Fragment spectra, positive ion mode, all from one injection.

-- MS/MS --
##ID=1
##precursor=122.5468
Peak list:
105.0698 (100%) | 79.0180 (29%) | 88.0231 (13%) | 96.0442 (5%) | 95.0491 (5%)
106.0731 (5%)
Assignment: No confident match or formula. Elutes at 0.7 min.

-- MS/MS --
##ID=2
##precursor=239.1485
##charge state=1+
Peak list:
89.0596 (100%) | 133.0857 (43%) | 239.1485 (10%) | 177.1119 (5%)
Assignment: Likely pentaethylene glycol, OCCOCCOCCOCCOCCO (C10H22O6, [M+H]+). Likely class: Organooxygen compounds. Elutes at 0.7 min.
Possible structures for C10H22O6 [M+H]+ (probability): pentaethylene glycol, OCCOCCOCCOCCOCCO, p=0.90; other, p=0.10

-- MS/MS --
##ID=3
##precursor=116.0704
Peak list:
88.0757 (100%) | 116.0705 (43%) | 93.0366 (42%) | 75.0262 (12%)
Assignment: Ion C5H10NO2+, likely [M+H]+ of C5H9NO2; structure open. This scan alone may not settle the call. Elutes at 0.7 min.

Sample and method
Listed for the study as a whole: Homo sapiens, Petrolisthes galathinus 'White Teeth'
Instrument: Q Exactive
Extract: methanol-water (1:1)
Method: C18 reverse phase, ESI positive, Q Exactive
Project: phase2 1000 teeth
